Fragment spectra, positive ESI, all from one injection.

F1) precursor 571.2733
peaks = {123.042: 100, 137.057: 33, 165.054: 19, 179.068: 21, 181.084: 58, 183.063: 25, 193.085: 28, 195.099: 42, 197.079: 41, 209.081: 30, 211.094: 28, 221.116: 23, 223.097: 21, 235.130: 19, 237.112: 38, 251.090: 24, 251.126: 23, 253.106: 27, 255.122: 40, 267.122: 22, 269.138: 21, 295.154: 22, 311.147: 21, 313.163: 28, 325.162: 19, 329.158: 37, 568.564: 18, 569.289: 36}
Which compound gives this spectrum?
Tentative formulas, best first: C26H44NaO12+ (score 0.09, explains 95%). Retention 12.0 min.

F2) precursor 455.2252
peaks = {109.102: (17, "C8H13+"), 121.064: 21, 123.042: 100, 123.081: 22, 137.058: 47, 137.097: (15, "C9H13O+"), 153.056: (13, "C8H9O3+"), 165.053: 23, 165.088: (13, "C8H14NaO2+"), 177.089: 13, 179.069: 14, 181.082: 37, 183.064: 15, 193.084: 51, 195.100: 22, 197.078: 21, 209.079: 54, 211.093: (18, "C9H16NaO4+"), 221.115: 22, 223.095: 27, 235.132: 16, 237.109: 33, 251.125: 21, 255.121: 19, 267.120: 43, 295.151: 15, 453.242: 24, 455.226: (25, "precursor")}
What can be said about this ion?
Ion C21H36NaO9+, likely [M+Na]+ of C21H36O9; structure open. A better scan would help confirm this. Retention 9.6 min.

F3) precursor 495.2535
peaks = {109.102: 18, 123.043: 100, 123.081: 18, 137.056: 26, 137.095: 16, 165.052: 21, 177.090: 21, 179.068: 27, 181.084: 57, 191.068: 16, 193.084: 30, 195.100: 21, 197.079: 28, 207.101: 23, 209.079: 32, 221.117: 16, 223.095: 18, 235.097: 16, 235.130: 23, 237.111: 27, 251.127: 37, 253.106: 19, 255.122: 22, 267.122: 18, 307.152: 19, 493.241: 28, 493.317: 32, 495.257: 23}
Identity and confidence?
By mass alone: 109.102 C8H13+. Tentative formulas, best first: C24H40NaO9+ (score 0.09, explains 95%). Retention 10.1 min.

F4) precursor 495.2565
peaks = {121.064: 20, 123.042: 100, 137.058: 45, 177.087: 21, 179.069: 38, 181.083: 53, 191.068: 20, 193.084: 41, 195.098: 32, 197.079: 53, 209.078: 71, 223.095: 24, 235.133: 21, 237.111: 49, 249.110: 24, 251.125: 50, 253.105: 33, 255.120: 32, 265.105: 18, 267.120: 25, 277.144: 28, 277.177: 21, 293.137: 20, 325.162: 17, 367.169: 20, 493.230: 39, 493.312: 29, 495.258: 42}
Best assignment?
Tentative formulas, best first: C24H40NaO9+ (score 0.11, explains 91%). Retention 11.2 min.

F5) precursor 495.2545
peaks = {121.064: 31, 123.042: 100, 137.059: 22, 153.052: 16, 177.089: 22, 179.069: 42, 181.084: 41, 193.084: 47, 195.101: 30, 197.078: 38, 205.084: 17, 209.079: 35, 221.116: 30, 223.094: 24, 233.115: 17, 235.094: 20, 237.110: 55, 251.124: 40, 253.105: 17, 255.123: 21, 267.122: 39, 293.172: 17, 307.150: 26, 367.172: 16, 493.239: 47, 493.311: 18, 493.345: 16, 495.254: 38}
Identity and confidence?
Tentative formulas, best first: C24H40NaO9+ (score 0.10, explains 96%). Retention 10.5 min.

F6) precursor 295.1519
peaks = {115.965: 5, 123.042: 23, 123.081: 9, 125.021: (7, "C4H6NaO3+"), 137.057: 10, 137.096: (10, "C9H13O+"), 138.063: 5, 161.095: 7, 165.053: 6, 165.089: (12, "C8H14NaO2+"), 179.069: 55, 179.102: (9, "C9H16NaO2+"), 180.072: 14, 181.085: 7, 183.061: 7, 191.068: 7, 195.098: 14, 221.115: 29, 223.094: 13, 223.131: 8, 235.094: (23, "C11H16NaO4+ loss of C3H8O"), 235.131: 24, 237.109: 100, 238.111: 8, 249.110: (8, "C12H18NaO4+ loss of C2H6O"), 293.136: 16, 293.172: 27, 295.151: 28}
Best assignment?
Best ion formula, uncertain: C14H24NaO5+. Retention 10.9 min.
Possible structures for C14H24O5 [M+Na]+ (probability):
- 1,2-bis[(4S)-2,2-dimethyl-1,3-dioxolan-4-yl]but-3-en-2-ol, C=CC(O)(CC1COC(C)(C)O1)C1COC(C)(C)O1: 16%
- not listed: 84%

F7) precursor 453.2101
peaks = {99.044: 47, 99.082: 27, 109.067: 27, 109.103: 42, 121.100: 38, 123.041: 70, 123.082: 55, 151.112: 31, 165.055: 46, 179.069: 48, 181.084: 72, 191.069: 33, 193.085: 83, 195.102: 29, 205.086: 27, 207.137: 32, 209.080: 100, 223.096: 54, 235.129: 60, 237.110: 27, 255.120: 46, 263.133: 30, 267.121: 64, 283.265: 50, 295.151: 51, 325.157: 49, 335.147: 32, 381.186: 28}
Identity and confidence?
By mass alone: 109.103 C8H13+, 109.067 C7H9O+. Retention 8.4 min.

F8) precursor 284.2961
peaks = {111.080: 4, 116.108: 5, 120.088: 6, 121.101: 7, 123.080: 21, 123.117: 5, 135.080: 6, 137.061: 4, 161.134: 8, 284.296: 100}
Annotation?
Ion C18H38NO+, likely [M+H]+ of C18H37NO; structure open. Retention 8.5 min.

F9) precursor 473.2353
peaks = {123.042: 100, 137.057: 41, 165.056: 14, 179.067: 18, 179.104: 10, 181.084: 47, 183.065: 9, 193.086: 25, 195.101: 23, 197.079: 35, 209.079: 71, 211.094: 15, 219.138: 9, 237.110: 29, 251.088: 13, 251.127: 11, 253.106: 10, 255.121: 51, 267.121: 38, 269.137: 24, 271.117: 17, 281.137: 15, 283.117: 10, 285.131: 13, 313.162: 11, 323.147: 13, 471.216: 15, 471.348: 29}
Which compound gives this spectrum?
Tentative formulas, best first: C21H38NaO10+ (score 0.12, explains 95%). Retention 11.9 min.

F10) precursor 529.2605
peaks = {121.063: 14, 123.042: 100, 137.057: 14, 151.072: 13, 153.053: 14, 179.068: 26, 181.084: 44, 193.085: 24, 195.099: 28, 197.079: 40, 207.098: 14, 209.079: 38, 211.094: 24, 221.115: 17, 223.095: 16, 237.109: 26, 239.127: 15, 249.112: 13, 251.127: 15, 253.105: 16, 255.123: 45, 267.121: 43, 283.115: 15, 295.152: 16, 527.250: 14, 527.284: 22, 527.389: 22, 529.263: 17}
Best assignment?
Tentative formulas, best first: C24H42NaO11+ (score 0.09, explains 91%). Retention 11.3 min.

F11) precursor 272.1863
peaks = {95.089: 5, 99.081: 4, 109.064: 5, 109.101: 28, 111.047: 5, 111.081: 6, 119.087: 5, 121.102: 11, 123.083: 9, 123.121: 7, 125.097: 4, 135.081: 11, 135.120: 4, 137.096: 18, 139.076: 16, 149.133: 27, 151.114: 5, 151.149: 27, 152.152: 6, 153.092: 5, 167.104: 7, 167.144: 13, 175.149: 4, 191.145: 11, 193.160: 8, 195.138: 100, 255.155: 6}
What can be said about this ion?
Tentative formulas, best first: C14H26NO4+ (score 0.69, explains 72%). If right, neutral C14H25NO4, [M+H]+. Under C14H26NO4+: peaks explained: 195.138 C12H19O2+, 193.160 C13H21O+, 191.145 C13H19O+, 175.149 C13H19+, 167.144 C11H19O+, 153.092 C9H13O2+, 151.149 C11H19+, 149.133 C11H17+, 139.076 C8H11O2+, 137.096 C9H13O+, 135.081 C9H11O+, 125.097 C8H13O+, 121.102 C9H13+, 111.081 C7H11O+, 109.101 C8H13+, 109.064 C7H9O+, 99.081 C6H11O+. Retention 5.1 min.

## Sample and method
MS platform: maXis
Sample metadata: run type: blank; method: C18 RP-UHPLC, positive mode, maXis Impact
Project: SEED Mouse Fecal
Repository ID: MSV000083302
